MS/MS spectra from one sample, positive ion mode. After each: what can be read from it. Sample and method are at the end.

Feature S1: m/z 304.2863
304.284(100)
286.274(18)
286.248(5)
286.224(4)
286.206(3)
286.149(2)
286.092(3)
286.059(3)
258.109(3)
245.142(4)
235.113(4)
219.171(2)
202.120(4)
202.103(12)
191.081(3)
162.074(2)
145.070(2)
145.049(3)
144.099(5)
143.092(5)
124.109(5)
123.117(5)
Precursor loses H2O to 286.274. No confident formula. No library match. Eluted at 944 s.

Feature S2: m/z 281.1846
281.183(100) <precursor>
263.228(1)
263.174(25) <C15H23N2O2+>
246.247(1)
245.140(1)
235.148(3)
234.229(1)
234.213(2)
223.063(1)
221.171(1)
221.125(11)
179.118(1) <C10H15N2O+>
151.026(4)
149.022(1) <C8H5O3+>
Likely formula C15H24N2O3 ([M+H]+, ion C15H25N2O3+). A better scan would help confirm this. Eluted at 944 s.

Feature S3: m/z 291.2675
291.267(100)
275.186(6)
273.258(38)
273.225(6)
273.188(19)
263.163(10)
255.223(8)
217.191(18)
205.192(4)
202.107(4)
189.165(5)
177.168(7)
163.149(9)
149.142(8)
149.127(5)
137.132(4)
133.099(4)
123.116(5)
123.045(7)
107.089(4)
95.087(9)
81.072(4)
The ion is C20H35O+. Eluted at 941 s.

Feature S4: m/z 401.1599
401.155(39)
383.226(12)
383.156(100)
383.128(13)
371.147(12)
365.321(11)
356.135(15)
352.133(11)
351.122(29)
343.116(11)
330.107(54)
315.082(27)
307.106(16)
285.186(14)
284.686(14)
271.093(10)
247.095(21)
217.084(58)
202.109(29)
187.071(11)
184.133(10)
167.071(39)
Ion formula probably C22H25O7+. Eluted at 945 s.

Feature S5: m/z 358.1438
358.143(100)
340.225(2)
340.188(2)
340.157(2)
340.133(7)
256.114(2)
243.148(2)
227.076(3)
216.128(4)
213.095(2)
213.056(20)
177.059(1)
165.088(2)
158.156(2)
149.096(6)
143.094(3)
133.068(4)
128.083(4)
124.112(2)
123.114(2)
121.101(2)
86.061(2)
Precursor loses H2O to 340.133. By mass alone: 86.061 C4H8NO+. Formula candidates: C15H24N3O5S+ (80% of fragment height). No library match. Eluted at 944 s.

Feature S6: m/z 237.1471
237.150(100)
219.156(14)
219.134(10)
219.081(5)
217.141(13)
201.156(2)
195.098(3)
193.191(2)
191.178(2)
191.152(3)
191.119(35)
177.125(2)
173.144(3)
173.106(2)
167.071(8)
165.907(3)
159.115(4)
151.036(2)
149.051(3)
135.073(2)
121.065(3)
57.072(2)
Ion formula probably C14H21O3+. A better scan would help confirm this. Eluted at 941 s.

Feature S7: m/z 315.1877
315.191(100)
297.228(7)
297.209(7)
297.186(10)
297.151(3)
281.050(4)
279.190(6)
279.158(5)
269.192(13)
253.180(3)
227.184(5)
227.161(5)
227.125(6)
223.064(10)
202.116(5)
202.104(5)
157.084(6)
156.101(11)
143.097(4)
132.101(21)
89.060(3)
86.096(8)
Ion formula probably C15H27N2O5+. A better scan would help confirm this. Eluted at 942 s.

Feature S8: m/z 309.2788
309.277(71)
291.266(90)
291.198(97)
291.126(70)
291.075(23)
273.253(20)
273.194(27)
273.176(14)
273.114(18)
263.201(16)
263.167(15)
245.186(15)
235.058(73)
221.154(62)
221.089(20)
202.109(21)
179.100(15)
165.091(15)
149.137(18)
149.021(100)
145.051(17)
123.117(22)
Ion formula probably C20H37O2+. Eluted at 943 s.

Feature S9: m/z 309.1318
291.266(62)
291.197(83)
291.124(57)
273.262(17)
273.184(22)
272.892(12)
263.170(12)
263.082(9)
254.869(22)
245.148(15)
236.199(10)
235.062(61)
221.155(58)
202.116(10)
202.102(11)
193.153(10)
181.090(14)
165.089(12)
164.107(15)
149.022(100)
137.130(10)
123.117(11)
Precursor loses H2O to 291.124. No confident formula. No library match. Eluted at 943 s.

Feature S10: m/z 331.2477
313.241(11) <C18H33O4+>
313.225(9)
313.164(8)
313.088(7)
295.222(33)
295.136(17)
285.074(11)
277.214(100) <C18H29O2+>
269.195(6)
259.201(21)
202.110(8)
195.142(7)
193.117(5)
185.112(10)
149.132(10) <C11H17+>
135.120(14)
133.101(5) <C10H13+>
123.116(5) <C9H15+>
121.099(5)
113.061(4) <C6H9O2+>
95.086(7) <C7H11+>
93.069(6) <C7H9+>
Likely formula C18H34O5 ([M+H]+, ion C18H35O5+). Eluted at 940 s.

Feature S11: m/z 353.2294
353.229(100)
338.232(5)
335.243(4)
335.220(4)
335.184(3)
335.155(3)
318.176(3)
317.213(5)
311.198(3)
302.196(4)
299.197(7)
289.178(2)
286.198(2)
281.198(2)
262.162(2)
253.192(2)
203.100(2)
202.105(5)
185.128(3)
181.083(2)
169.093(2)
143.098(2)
Precursor loses H2O to 335.220, 3 H2O to 299.197. No confident formula. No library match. Eluted at 940 s.

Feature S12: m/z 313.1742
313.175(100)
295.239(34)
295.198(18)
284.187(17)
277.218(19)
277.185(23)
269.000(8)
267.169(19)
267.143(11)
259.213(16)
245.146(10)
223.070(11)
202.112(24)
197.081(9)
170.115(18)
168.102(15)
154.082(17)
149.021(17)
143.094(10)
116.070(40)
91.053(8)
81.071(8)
Precursor loses CH2O2 to 267.169. By mass alone: 116.070 C5H10NO2+, 81.071 C6H9+. No confident formula. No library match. Eluted at 940 s.

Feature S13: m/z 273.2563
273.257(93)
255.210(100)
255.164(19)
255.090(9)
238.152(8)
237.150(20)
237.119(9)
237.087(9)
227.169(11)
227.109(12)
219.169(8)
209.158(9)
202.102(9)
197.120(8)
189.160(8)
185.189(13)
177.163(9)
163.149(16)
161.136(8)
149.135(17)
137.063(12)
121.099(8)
Ion formula probably C20H33+. This ion alone may not settle the call. Eluted at 941 s.

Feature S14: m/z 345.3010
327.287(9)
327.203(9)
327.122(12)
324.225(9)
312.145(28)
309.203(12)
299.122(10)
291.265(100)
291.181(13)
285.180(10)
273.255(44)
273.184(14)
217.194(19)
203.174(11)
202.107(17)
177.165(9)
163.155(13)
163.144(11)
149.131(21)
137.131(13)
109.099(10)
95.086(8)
Ion formula probably C20H41O4+. Eluted at 940 s.

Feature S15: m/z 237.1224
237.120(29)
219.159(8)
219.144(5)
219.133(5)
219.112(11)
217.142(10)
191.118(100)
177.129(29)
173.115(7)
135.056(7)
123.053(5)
Precursor loses H2O to 219.112, CH2O2 to 191.118. Formula candidates: C12H17N2O3+ (53% of fragment height). Top candidate: [M+H]+ of C12H16N2O3. Under C12H17N2O3+: fragments: 219.112 C12H15N2O2+, 191.118 C11H15N2O+, 135.056 C7H7N2O+. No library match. Eluted at 946 s.

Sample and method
Sample origin: Aspergillus sydowii
Acquired on: TripleTOF 5600
Preparation in this study: Cell-free supernatant lyophilized, extracted with cold acetone, resuspended in water:acetonitrile 95:5. Phenyl-Hexyl nanoLC, TripleTOF 5600+ ESI positive, data-dependent acquisition.
Time: 4 days
Strain: EXF-12860
Material: culture supernatant
Treatment: 1 M NaCl (optimal)
Method: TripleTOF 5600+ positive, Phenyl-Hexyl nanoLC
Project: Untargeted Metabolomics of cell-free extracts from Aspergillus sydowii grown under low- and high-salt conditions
